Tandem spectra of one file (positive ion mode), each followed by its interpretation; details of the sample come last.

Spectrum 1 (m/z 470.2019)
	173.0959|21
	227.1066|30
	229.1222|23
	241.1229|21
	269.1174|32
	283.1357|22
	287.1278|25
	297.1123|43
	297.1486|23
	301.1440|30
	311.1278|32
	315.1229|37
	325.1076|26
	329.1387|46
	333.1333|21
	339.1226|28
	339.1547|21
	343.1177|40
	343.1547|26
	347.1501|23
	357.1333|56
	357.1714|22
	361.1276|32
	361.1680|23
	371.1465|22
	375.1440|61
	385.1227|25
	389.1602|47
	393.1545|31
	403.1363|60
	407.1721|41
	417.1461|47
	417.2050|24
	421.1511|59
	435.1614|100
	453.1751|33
Losses from the precursor: NH3 to 453.1751. Fragment formulas: 389.1602 C21H25O7+, 375.1440 C20H23O7+, 357.1333 C20H21O6+. C22H32NO10+; most likely C22H28O10 as [M+NH4]+. No structure assigned. (p = 0.97). Eluted at 6.3 min.

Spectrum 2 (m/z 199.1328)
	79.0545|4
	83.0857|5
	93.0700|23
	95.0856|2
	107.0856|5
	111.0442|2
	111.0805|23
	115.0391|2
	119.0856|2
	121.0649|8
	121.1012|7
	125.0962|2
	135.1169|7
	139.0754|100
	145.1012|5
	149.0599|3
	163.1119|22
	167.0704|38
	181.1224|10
Losses from the precursor: 2 H2O to 163.1119. Main product ions: 139.0754 C8H11O2+, 111.0805 C7H11O+, 93.0700 C7H9+. C11H19O3+; most likely C11H18O3 as [M+H]+. No structure assigned. (p = 0.79). Eluted at 6.4 min.

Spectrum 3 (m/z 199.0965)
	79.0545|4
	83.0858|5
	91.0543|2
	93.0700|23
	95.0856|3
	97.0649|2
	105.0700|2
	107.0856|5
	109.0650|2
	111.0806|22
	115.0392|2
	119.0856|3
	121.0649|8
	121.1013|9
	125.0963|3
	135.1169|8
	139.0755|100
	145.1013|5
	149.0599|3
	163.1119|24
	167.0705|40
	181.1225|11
Losses from the precursor: CH4O to 167.0705, C2H4O2 to 139.0755. Main product ions: 167.0705 C9H11O3+, 139.0755 C8H11O2+, 121.1013 C9H13+, 121.0649 C8H9O+, 111.0806 C7H11O+, 93.0700 C7H9+. C10H15O4+; most likely C10H14O4 as [M+H]+. No structure assigned. (p = 0.88). Eluted at 6.4 min.

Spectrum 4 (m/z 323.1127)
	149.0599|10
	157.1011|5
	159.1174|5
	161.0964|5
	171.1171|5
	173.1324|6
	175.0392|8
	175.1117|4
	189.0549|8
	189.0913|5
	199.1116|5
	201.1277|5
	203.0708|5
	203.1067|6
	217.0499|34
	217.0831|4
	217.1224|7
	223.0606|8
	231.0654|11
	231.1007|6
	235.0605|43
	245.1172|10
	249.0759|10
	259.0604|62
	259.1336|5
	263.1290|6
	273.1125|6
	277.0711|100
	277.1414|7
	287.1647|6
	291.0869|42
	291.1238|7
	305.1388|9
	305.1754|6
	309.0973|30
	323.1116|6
Losses from the precursor: CH4O to 291.0869, C2H6O to 277.0711. Fragment formulas: 277.0711 C14H13O6+, 259.0604 C14H11O5+. C16H19O7+; most likely C16H18O7 as [M+H]+. No structure assigned. (p = 0.87). Eluted at 6.4 min.

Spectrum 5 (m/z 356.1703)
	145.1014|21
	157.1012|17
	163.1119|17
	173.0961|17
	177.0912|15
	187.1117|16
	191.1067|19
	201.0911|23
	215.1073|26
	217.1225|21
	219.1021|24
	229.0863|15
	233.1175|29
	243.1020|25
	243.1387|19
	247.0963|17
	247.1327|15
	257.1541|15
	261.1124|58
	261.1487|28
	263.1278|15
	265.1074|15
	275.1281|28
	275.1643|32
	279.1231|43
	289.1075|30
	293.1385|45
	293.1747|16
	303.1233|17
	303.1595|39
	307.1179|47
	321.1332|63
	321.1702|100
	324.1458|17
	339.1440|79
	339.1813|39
Losses from the precursor: NH3 to 339.1440, H2O + NH3 to 321.1332, C3H9NO2 to 265.1074. Fragments: 339.1440 C17H23O7+, 321.1332 C17H21O6+, 307.1179 C16H19O6+, 293.1385 C16H21O5+, 279.1231 C15H19O5+, 261.1124 C15H17O4+. C17H26NO7+; most likely C17H22O7 as [M+NH4]+. No structure assigned. (p = 0.99). Eluted at 6.5 min.

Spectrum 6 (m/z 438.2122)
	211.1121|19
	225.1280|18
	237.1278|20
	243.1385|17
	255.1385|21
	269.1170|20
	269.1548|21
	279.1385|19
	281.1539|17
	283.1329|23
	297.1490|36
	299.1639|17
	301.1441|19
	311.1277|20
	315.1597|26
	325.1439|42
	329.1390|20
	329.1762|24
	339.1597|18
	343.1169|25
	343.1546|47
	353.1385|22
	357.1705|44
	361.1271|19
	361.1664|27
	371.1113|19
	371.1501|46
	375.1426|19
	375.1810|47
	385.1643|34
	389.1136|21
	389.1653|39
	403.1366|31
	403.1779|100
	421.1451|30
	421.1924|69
Fragment formulas: 375.1810 C21H27O6+, 371.1501 C21H23O6+, 357.1705 C21H25O5+, 343.1546 C20H23O5+, 325.1439 C20H21O4+, 297.1490 C19H21O3+. C22H32NO8+; most likely C22H28O8 as [M+NH4]+. No structure assigned. Likely class: Prenol lipids. (p = 0.96). Eluted at 6.6 min.

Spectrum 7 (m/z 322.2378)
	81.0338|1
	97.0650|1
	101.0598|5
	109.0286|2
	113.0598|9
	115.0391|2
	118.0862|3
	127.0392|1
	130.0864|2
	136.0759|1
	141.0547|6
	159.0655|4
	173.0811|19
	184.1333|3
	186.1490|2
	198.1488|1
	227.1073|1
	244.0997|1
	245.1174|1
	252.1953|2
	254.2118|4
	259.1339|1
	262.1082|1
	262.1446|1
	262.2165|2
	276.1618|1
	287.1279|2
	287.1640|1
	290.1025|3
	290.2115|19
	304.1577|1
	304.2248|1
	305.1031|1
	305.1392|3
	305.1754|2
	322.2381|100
Losses from the precursor: CH4O to 290.2115. Best ion formula, uncertain: C19H32NO3+. (p = 0.83). Eluted at 6.6 min.

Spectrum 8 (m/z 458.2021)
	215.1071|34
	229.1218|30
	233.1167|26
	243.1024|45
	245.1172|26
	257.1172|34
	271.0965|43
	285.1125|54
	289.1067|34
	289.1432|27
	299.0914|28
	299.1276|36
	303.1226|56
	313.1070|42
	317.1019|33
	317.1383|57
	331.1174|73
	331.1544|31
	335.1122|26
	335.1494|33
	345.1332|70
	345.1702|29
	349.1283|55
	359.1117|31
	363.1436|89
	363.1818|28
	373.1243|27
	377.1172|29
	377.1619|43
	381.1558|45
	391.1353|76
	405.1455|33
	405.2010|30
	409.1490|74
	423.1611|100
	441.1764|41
Losses from the precursor: NH3 to 441.1764. Fragments: 409.1490 C20H25O9+, 363.1436 C19H23O7+. Composition C21H32NO10+; not identified further. (p = 1.00). Eluted at 6.7 min.

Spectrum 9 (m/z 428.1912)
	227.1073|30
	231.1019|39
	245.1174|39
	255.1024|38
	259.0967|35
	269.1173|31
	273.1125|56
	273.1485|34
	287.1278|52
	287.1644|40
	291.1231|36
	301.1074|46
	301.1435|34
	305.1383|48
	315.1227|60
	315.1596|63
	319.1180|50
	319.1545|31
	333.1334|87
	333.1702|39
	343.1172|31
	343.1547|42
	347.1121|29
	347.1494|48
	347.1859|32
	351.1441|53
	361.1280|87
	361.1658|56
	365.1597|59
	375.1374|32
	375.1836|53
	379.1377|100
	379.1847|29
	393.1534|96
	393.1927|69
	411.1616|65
Losses from the precursor: H2O + NH3 to 393.1534. Fragments: 393.1534 C20H25O8+, 361.1280 C19H21O7+. C20H30NO9+; most likely C20H26O9 as [M+NH4]+. No structure assigned. (p = 0.94). Eluted at 6.8 min.

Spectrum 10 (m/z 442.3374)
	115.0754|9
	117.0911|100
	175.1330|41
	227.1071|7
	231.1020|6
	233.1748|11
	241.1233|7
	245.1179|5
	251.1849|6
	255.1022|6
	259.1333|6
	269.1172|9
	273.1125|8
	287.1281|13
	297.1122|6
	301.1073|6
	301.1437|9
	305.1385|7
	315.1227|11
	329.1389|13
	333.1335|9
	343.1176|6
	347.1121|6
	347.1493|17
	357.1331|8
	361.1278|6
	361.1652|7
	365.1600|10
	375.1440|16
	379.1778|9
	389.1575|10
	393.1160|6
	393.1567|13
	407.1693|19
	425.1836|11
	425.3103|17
Losses from the precursor: NH3 to 425.3103. Assigned ions: 425.3103 C21H45O8+, 251.1849 C12H27O5+, 233.1748 C12H25O4+, 175.1330 C9H19O3+, 117.0911 C6H13O2+, 115.0754 C6H11O2+. Likely PPG (7), CC(O)COC(C)COC(C)COC(C)COC(C)COC(C)COC(C)CO or a close isomer (C21H44O8, [M+NH4]+). Likely class: Organooxygen compounds. (p = 0.78). Eluted at 6.8 min.
Structure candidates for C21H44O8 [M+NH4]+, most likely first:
PPG (7), CC(O)COC(C)COC(C)COC(C)COC(C)COC(C)COC(C)CO 0.16
none of these 0.84

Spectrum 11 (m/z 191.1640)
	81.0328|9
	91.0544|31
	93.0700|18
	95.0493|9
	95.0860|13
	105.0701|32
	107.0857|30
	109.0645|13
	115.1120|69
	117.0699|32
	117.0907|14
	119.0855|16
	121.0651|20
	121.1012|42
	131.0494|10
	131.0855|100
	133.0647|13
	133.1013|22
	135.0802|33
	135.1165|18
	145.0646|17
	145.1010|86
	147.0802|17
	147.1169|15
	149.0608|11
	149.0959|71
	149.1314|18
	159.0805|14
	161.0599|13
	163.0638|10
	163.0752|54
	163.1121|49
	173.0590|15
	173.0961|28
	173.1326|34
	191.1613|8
Best ion formula, uncertain: C10H23O3+. A better scan would help confirm this. Eluted at 6.8 min.

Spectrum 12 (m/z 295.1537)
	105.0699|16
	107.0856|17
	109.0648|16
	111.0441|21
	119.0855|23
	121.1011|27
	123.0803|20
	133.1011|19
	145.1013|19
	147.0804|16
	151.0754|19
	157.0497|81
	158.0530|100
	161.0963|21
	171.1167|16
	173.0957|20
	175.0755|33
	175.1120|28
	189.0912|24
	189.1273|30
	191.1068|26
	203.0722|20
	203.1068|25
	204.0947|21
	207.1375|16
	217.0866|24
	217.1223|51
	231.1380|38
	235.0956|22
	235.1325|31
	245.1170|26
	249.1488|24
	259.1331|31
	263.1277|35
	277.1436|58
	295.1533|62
Losses from the precursor: H2O to 277.1436, CH4O to 263.1277, 2 H2O to 259.1331, CH2O2 + H2O to 231.1380. Composition C16H23O5+; not identified further. A better scan would help confirm this. (p = 0.93). Eluted at 6.8 min.

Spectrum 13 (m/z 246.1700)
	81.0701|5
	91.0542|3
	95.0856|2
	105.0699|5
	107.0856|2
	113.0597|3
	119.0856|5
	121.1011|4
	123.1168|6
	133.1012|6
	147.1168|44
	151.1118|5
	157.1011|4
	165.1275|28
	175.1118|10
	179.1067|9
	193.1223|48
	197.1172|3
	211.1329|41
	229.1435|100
Losses from the precursor: NH3 to 229.1435, H2O + NH3 to 211.1329. Main product ions: 229.1435 C12H21O4+, 211.1329 C12H19O3+, 193.1223 C12H17O2+, 147.1168 C11H15+. Probably FA 12:2;O2, C12H20O4, as [M+NH4]+. (p = 0.71). Eluted at 6.8 min.

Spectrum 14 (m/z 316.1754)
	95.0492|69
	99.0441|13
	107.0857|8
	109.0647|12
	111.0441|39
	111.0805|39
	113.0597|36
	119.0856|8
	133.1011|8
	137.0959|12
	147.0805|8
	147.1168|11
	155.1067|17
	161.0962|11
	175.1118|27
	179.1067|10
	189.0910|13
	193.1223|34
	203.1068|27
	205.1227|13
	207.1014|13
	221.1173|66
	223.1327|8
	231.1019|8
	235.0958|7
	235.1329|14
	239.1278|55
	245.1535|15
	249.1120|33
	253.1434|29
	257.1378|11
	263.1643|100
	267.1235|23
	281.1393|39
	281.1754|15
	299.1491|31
Losses from the precursor: NH3 to 299.1491, H2O + NH3 to 281.1393. Fragment formulas: 281.1393 C15H21O5+, 239.1278 C13H19O4+, 221.1173 C13H17O3+, 111.0805 C7H11O+, 111.0441 C6H7O2+, 95.0492 C6H7O+. C15H26NO6+; most likely C15H22O6 as [M+NH4]+. No structure assigned. (p = 0.95). Eluted at 6.8 min.

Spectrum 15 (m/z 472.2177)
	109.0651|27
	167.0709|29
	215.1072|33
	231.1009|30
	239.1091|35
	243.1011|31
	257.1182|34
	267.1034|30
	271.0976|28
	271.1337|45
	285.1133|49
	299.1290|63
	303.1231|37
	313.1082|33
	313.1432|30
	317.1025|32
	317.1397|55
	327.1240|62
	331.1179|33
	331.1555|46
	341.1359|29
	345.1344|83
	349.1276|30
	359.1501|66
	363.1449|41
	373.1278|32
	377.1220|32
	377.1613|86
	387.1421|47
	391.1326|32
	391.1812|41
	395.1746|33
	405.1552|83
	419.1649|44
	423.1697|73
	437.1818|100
Losses from the precursor: H2O + NH3 to 437.1818. Assigned ions: 437.1818 C22H29O9+, 405.1552 C21H25O8+, 359.1501 C20H23O6+, 345.1344 C19H21O6+. C22H34NO10+; most likely C22H30O10 as [M+NH4]+. No structure assigned. Eluted at 6.8 min.

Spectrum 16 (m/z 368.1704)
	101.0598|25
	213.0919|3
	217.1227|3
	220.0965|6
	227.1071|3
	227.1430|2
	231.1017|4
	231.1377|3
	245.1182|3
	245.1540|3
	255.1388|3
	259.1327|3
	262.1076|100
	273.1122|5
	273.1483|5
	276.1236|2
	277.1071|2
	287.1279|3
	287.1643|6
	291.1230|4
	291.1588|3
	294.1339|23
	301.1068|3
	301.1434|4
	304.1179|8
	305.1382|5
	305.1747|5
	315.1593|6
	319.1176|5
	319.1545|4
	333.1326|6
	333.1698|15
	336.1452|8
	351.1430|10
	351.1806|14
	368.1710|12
Best ion formula, uncertain: C18H26NO7+. (p = 0.62). Eluted at 7.0 min.

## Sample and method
Instrument: Q Exactive
Study design: Dissolved organic matter samples were analysed by LC-MS/MS as part of an inter-laboratory comparison. Sample types appear to be A, M and mixtures of A with M at different proportions, with triplicate runs.
Preparation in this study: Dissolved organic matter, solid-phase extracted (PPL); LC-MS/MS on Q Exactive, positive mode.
Sample metadata: material: dissolved organic matter; method: Q Exactive, positive mode, MS2
Data set: DOM Interlab-LCMS Lab1
